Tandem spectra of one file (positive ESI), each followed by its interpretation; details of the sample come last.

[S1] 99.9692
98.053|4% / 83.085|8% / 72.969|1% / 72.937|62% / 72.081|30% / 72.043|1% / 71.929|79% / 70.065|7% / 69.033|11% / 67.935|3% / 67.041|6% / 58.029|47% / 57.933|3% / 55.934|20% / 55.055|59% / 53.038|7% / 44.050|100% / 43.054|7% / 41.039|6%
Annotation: Not annotated.

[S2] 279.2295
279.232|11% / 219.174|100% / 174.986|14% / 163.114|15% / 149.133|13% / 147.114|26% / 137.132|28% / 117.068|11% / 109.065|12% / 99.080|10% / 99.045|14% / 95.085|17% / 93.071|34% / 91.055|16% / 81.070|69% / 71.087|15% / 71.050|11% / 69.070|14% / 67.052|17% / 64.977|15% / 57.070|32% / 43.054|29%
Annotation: Low-mass fragments fit 137.132 C10H17+, 95.085 C7H11+, 69.070 C5H9+, 57.070 C4H9+, 43.054 C3H7+.

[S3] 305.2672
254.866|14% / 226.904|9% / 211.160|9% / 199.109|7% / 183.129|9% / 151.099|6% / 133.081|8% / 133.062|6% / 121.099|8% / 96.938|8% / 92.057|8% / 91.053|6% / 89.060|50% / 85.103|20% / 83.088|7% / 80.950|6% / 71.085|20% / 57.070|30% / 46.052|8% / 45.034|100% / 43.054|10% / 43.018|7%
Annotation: Ion formula probably C17H37O4+. Confidence 0.58.
Chance of each structure for C17H36O4 [M+H]+: 2-[2-(2-undecoxyethoxy)ethoxy]ethanol, CCCCCCCCCCCOCCOCCOCCO 0.30; 2-[2-[2-(4-methyldecoxy)ethoxy]ethoxy]ethanol, CCCCCCC(C)CCCOCCOCCOCCO 0.04; something else 0.66

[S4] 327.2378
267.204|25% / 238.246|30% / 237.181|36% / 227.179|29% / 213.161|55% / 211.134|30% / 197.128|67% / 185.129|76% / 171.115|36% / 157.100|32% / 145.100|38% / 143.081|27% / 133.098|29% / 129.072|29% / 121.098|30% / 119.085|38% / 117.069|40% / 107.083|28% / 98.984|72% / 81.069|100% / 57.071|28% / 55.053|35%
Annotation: Low-mass fragments fit 145.100 C11H13+, 119.085 C9H11+, 117.069 C9H9+, 81.069 C6H9+.

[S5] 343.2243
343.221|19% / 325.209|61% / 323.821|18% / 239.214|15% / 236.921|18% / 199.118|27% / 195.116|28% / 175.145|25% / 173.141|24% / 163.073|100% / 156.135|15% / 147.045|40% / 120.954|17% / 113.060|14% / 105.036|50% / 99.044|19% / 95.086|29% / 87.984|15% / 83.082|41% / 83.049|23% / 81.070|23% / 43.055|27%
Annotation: Ion formula probably C20H32NaO3+.

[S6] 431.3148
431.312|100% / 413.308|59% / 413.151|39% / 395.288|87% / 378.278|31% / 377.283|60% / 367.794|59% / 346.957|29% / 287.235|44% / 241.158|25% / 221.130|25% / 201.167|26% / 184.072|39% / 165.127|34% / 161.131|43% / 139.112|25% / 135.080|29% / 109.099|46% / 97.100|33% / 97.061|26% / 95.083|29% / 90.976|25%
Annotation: Neutral losses: 3 H2O to 377.283. Low-mass fragments fit 139.112 C9H15O+, 135.080 C9H11O+.

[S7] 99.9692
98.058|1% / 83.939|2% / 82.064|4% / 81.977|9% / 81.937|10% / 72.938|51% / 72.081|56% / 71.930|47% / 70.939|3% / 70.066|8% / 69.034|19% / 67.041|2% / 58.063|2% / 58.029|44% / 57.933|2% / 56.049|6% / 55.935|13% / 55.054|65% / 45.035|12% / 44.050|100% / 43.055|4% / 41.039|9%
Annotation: Unassigned.

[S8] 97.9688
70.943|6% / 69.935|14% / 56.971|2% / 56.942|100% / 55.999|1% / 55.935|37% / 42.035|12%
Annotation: Likely inorganic or metal-containing ion. Confidence 0.80.

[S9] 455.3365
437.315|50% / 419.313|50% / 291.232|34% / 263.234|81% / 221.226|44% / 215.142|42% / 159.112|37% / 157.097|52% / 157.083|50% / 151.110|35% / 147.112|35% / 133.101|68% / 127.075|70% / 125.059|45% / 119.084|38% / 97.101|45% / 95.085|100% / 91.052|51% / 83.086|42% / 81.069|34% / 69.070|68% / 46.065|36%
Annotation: Neutral losses: 2 H2O to 419.313. Low-mass fragments fit 133.101 C10H13+, 127.075 C7H11O2+, 97.101 C7H13+, 95.085 C7H11+, 69.070 C5H9+.

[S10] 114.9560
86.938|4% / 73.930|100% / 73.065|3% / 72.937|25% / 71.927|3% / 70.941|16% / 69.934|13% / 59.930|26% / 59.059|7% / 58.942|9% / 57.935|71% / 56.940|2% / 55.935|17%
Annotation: Likely inorganic or metal-containing ion. Confidence 0.80.

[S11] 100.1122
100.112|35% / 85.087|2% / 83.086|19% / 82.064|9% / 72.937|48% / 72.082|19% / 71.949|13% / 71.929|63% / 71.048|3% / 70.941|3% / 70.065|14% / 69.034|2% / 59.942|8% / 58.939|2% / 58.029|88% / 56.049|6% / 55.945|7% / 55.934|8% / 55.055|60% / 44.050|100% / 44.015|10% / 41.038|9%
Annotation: Ion formula probably C6H14N+. This spectrum alone may not be enough to confirm it.

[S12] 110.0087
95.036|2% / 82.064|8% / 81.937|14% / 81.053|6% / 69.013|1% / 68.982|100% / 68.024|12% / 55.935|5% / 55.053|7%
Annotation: Likely inorganic or metal-containing ion. Confidence 0.80.

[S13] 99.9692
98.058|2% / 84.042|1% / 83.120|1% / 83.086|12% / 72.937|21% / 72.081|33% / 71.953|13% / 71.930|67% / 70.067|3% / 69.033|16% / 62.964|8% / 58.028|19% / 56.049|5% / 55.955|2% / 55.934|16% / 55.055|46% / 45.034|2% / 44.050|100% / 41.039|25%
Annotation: No annotation.

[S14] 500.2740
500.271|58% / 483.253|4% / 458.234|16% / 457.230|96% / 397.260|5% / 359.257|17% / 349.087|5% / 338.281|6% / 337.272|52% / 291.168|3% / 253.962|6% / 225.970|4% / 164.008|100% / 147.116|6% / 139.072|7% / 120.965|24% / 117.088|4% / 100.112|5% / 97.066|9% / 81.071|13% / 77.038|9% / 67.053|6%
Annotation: Probably LPE 18:2, C23H44NO7P, as [M+Na]+. Confidence 0.88.

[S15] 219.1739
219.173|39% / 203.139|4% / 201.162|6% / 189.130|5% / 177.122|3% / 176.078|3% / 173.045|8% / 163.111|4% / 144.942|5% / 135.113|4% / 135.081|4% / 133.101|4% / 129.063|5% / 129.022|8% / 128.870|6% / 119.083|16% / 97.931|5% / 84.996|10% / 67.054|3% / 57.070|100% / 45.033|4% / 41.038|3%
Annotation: Ion formula probably C15H23O+. This spectrum alone may not be enough to confirm it. Confidence 0.83.
Chance of each structure for C15H22O [M+H]+: 3,5-Di-tert-butylbenzaldehyde, CC(C)(C)c1cc(C=O)cc(C(C)(C)C)c1 0.36; something else 0.64

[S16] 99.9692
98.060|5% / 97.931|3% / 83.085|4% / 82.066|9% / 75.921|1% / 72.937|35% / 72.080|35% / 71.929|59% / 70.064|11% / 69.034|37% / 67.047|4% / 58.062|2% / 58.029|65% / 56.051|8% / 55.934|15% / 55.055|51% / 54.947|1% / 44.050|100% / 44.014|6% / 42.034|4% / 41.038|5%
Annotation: No annotation.

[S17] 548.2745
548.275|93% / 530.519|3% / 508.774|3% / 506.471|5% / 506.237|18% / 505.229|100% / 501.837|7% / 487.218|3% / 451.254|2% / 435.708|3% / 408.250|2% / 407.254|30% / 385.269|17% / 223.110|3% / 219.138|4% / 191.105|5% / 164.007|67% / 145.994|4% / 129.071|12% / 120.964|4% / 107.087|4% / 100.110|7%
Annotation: Tentatively the lipid LPE 22:6 (C27H44NO7P, [M+Na]+). Confidence 0.64.

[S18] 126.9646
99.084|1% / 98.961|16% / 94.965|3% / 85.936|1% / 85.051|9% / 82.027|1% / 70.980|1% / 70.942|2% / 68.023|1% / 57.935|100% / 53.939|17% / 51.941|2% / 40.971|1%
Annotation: Likely inorganic or metal-containing ion. Confidence 0.80.

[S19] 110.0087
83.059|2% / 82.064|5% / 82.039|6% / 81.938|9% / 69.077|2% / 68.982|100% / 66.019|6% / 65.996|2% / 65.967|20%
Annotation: Likely inorganic or metal-containing ion. Confidence 0.80.

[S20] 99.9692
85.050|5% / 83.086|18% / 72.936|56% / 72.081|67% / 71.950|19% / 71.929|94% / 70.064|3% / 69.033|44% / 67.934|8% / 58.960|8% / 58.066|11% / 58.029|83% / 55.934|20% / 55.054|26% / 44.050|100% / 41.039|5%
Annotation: Unassigned.

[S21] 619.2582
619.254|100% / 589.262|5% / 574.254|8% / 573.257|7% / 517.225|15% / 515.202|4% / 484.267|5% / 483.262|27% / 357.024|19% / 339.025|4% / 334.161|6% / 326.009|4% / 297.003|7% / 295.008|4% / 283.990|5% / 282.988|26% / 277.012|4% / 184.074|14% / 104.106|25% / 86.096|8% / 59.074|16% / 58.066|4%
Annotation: Low-mass fragments fit 104.106 C5H14NO+, 86.096 C5H12N+, 58.066 C3H8N+. Possible markers: 104.106 (choline).

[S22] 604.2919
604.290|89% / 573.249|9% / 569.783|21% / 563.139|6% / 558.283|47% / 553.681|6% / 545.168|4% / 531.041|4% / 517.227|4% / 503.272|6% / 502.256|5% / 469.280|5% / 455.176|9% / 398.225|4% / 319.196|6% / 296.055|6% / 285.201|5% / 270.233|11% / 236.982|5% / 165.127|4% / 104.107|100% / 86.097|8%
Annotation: Neutral losses: CH2O2 to 558.283. Low-mass fragments fit 104.107 C5H14NO+, 86.097 C5H12N+. Possible markers: 104.107 (choline).

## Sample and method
Organism: Homo sapiens
Mass spectrometer: 6545 Q-TOF LC/MS
Study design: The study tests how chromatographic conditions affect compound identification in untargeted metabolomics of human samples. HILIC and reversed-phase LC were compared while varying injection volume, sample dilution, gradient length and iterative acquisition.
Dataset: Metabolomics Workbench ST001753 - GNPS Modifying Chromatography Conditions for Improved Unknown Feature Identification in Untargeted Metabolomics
